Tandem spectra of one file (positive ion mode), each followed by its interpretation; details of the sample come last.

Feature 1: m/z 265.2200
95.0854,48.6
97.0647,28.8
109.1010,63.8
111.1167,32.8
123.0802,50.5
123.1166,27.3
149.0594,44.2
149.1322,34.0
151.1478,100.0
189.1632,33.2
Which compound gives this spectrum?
Unassigned. Retention 9.2 min.

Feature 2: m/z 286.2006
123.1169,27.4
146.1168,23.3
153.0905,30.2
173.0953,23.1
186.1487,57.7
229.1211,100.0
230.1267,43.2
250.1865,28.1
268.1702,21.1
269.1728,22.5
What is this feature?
Tentative composition C15H28NO4+. This scan alone may not settle the call. Retention 9.2 min.

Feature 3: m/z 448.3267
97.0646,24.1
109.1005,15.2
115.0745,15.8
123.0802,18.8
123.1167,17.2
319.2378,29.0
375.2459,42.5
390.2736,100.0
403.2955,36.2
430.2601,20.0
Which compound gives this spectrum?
Tentative composition C24H42N5O3+. Another ion of the same compound would help confirm this. Retention 9.3 min.
Fragment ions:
  97.0646: C6H9O+
  109.1005: C8H13+
  115.0745: C6H11O2+
  123.0802: C8H11O+
  123.1167: C9H15+
  319.2378: C19H31N2O2+
  390.2736: C22H36N3O3+ loss of C2H6N2

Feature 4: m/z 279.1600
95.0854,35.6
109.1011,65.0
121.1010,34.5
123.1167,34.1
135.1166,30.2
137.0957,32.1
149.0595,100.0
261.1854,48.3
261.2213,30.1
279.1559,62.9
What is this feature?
Tentative composition C16H23O4+. This scan alone may not settle the call. Retention 9.4 min.
Fragment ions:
  95.0854: C7H11+
  109.1011: C8H13+
  121.1010: C9H13+
  123.1167: C9H15+
  135.1166: C10H15+
  137.0957: C9H13O+
  149.0595: C9H9O2+
  279.1559: C16H23O4+ (precursor)

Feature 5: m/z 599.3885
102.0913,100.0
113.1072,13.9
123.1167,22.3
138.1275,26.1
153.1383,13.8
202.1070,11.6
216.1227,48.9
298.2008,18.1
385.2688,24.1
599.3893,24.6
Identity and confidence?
Formula candidates: C31H55N2O9+ 0.11. Small ions: 153.1383 C9H17N2+, 138.1275 C9H16N+, 123.1167 C9H15+, 113.1072 C6H13N2+. Retention 9.4 min.

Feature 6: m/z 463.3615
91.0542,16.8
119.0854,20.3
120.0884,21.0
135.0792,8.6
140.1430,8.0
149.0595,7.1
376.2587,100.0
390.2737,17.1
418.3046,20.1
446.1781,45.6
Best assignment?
Mass differences fit C2H7N to 418.3046. Small ions: 140.1430 C9H18N+, 119.0854 C9H11+, 91.0542 C7H7+. Possible markers: 91.0542 (benzyl or tropylium). Retention 9.5 min.

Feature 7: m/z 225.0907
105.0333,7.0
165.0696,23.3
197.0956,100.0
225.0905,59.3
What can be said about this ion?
Tentatively methyl 2-hydroxy-2,2-diphenylacetate, COC(=O)C(O)(c1ccccc1)c1ccccc1 (C15H14O3, [M+H-H2O]+). Retention 9.5 min.
Chance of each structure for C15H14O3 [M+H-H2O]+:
  0.69 methyl 2-hydroxy-2,2-diphenylacetate, COC(=O)C(O)(c1ccccc1)c1ccccc1
  0.31 not listed
Fragment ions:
  105.0333: C7H5O+
  165.0696: C13H9+ loss of C2H4O2
  197.0956: C14H13O+ loss of CO
  225.0905: C15H13O2+ (precursor)

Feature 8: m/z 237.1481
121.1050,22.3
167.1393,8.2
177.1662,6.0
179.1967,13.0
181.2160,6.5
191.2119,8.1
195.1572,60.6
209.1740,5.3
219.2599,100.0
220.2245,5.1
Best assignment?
Tentative composition C14H21O3+. This scan alone may not settle the call. Some main peaks are unassigned, so the spectrum may be mixed. Retention 9.5 min.

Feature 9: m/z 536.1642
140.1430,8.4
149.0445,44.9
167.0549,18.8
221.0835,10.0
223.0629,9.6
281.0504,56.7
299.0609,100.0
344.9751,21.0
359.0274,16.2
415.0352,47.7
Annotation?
Small ions: 140.1430 C9H18N+. Retention 9.6 min.

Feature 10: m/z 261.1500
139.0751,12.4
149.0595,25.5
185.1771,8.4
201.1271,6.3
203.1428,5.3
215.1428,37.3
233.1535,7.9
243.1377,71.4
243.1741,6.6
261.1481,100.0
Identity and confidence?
Reads as calcium adduct ion (CaC13H23N3+). Retention 9.6 min.

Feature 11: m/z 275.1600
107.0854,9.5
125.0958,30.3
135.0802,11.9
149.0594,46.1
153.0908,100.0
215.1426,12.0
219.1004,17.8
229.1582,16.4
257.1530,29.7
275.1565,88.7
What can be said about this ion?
Formula candidates: C12H23N2O5+ 0.29. Small ions: 107.0854 C8H11+. Retention 9.6 min.

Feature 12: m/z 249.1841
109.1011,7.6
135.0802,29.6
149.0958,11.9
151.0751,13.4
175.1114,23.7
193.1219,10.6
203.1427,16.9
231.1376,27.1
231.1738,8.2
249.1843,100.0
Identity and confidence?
Ion C16H25O2+, likely [M+H]+ of C16H24O2; structure open. Retention 9.7 min.
Fragment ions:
  109.1011: C8H13+
  135.0802: C9H11O+
  149.0958: C10H13O+
  151.0751: C9H11O2+ loss of C7H14
  175.1114: C12H15O+ loss of C4H10O
  193.1219: C12H17O2+ loss of C4H8
  203.1427: C14H19O+ loss of C2H6O
  231.1738: C16H23O+ loss of H2O
  249.1843: C16H25O2+ (precursor)

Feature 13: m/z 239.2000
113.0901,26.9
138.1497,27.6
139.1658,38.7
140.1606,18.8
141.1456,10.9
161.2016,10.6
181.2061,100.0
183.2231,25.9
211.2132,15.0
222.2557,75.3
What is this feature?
Tentative composition C15H27O2+. This scan alone may not settle the call. Some main peaks are unassigned, so the spectrum may be mixed. Retention 9.8 min.

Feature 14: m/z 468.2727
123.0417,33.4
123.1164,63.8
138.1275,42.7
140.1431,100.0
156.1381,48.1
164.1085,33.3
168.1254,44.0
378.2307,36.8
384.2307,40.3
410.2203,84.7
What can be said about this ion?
Small ions: 140.1431 C9H18N+, 138.1275 C9H16N+, 123.1164 C9H15+. Retention 9.8 min.

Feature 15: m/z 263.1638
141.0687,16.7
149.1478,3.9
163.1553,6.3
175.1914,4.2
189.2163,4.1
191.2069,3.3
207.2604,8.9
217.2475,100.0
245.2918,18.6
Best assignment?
Composition C16H23O3+; not identified further. This scan alone may not settle the call. Some main peaks are unassigned, so the spectrum may be mixed. Retention 9.9 min.

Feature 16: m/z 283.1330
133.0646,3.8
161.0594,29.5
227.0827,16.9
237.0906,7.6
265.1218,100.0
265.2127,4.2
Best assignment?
Ion C18H19O3+, likely [M+H]+ of C18H18O3; structure open. Retention 9.9 min.
Fragment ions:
  161.0594: C10H9O2+
  237.0906: C16H13O2+ loss of C2H6O
  265.1218: C18H17O2+ loss of H2O

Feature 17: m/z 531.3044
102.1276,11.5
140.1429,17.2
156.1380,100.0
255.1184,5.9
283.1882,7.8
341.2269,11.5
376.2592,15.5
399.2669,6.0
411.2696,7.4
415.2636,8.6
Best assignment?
Tentative composition C29H43N2O7+. Retention 10.0 min.
Chance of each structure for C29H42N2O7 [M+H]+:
  0.15 C#CCOc1cc(C(=O)OC2CC(C)(C)N(O)C(C)(C)C2)cc(C(=O)OC2CC(C)(C)N(O)C(C)(C)C2)c1
  0.11 C#CCOc1cc(C(=O)OC2CC(C)(C)[NH+]([O-])C(C)(C)C2)cc(C(=O)OC2CC(C)(C)[NH+]([O-])C(C)(C)C2)c1
  0.74 not listed
Fragment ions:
  102.1276: C6H16N+
  140.1429: C9H18N+
  156.1380: C9H18NO+
  255.1184: C8H19N2O7+
  283.1882: C16H27O4+
  376.2592: C23H36O4+•

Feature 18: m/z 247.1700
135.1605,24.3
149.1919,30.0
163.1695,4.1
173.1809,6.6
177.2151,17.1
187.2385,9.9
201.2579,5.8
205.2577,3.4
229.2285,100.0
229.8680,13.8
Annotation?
Composition C16H23O2+; not identified further. This scan alone may not settle the call. Some main peaks are unassigned, so the spectrum may be mixed. Retention 10.0 min.

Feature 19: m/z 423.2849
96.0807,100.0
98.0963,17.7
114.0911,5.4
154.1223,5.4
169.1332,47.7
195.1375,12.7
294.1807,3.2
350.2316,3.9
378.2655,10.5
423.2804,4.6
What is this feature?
Formula candidates: C23H39N2O5+ 0.25. Mass differences fit CH3NO to 378.2655. Small ions: 98.0963 C6H12N+, 96.0807 C6H10N+. Retention 10.0 min.

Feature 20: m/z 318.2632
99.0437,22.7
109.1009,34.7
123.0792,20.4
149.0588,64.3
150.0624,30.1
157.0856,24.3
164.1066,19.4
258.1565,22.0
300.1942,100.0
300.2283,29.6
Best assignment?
Small ions: 109.1009 C8H13+. Retention 10.1 min.

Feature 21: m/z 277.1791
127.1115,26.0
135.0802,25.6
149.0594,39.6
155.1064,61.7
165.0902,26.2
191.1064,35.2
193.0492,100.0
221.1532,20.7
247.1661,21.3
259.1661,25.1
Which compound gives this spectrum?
Unassigned. Retention 10.1 min.

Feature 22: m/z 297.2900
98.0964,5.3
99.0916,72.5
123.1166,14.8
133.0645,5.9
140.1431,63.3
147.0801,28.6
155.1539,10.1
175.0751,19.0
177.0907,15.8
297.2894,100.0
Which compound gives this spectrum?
Ion C18H37N2O+, likely [M+H]+ of C18H36N2O; structure open. Retention 10.1 min.
Chance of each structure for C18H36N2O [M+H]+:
  0.16 N-(2,2,6,6-tetramethylpiperidin-4-yl)nonanamide, CCCCCCCCC(=O)NC1CC(C)(C)NC(C)(C)C1
  0.14 CC1(C)CC(OC2CC(C)(C)NC(C)(C)C2)CC(C)(C)N1
  0.10 CC1(C)CCCC(C)(C)N1N1C(C)(C)CC(O)CC1(C)C
  0.60 not listed
Fragment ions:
  98.0964: C6H12N+
  99.0916: C5H11N2+
  123.1166: C9H15+
  140.1431: C9H18N+
  155.1539: C9H19N2+
  297.2894: C18H37N2O+ (precursor)

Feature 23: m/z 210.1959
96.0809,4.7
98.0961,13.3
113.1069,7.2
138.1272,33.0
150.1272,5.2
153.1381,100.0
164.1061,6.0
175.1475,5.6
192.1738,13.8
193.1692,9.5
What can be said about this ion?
Ion C12H24N3+, likely [M+H]+ of C12H23N3; structure open. This scan alone may not settle the call. Retention 10.3 min.
Fragment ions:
  96.0809: C6H10N+
  98.0961: C6H12N+
  113.1069: C6H13N2+ loss of C6H11N
  138.1272: C9H16N+ loss of C3H8N2
  150.1272: C10H16N+ loss of C2H8N2
  153.1381: C9H17N2+ loss of C3H7N
  193.1692: C12H21N2+ loss of NH3

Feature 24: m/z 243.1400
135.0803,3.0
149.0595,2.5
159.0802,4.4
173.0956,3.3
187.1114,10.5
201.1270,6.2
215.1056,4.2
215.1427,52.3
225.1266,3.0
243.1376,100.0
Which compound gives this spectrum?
Ion C16H19O2+, likely [M+H]+ of C16H18O2; structure open. Retention 10.3 min.
Fragment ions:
  135.0803: C9H11O+
  149.0595: C9H9O2+ loss of C7H10
  159.0802: C11H11O+ loss of C5H8O
  173.0956: C12H13O+ loss of C4H6O
  187.1114: C13H15O+ loss of C3H4O
  201.1270: C14H17O+ loss of C2H2O
  215.1056: C14H15O2+ loss of C2H4
  215.1427: C15H19O+ loss of CO
  225.1266: C16H17O+ loss of H2O
  243.1376: C16H19O2+ (precursor)

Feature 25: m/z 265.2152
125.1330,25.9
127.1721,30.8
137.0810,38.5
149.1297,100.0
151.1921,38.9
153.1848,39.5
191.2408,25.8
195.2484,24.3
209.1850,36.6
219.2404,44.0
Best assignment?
Tentative composition C17H29O2+. Some main peaks are unassigned, so the spectrum may be mixed. Retention 10.4 min.

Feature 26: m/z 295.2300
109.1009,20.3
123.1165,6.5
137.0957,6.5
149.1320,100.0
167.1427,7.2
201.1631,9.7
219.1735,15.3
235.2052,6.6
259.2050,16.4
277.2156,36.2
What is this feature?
Not annotated. Retention 10.4 min.

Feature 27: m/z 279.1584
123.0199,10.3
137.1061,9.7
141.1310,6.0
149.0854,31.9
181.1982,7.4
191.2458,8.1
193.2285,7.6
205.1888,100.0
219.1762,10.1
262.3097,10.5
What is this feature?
Tentative composition C16H23O4+. This scan alone may not settle the call. Some main peaks are unassigned, so the spectrum may be mixed. Retention 10.4 min.

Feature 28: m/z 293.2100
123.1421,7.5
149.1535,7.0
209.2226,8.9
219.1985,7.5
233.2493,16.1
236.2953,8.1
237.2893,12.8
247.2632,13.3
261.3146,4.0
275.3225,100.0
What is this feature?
Composition C18H29O3+; not identified further. This scan alone may not settle the call. Some main peaks are unassigned, so the spectrum may be mixed. Retention 10.5 min.

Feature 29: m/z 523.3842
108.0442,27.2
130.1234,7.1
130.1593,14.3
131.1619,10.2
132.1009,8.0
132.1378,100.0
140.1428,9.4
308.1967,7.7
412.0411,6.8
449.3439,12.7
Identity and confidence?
Small ions: 140.1428 C9H18N+, 132.1378 C7H18NO+, 130.1593 C8H20N+, 130.1234 C7H16NO+. Retention 10.9 min.

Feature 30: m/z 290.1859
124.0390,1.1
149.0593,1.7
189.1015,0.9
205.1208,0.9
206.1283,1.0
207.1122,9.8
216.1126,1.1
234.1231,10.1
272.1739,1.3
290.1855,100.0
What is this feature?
Ion C16H24N3O2+, likely [M+H]+ of C16H23N3O2; structure open. Retention 10.9 min.
Fragment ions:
  124.0390: C6H6NO2+
  149.0593: C9H9O2+
  189.1015: C11H13N2O+
  206.1283: C11H16N3O+ loss of C5H8O
  207.1122: C11H15N2O2+ loss of C5H9N
  216.1126: C12H14N3O+ loss of C4H10O
  234.1231: C12H16N3O2+ loss of C4H8
  272.1739: C16H22N3O+ loss of H2O
  290.1855: C16H24N3O2+ (precursor)

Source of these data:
Sample origin: Homo sapiens
Instrument: LTQ Orbitrap Velos
Preparation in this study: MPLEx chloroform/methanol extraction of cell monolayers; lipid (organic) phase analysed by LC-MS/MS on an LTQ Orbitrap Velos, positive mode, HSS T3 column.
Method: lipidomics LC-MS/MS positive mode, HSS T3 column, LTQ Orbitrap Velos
Time: 12 h
Treatment: icMERS-CoV infection
Material: primary human airway epithelial cells
Project: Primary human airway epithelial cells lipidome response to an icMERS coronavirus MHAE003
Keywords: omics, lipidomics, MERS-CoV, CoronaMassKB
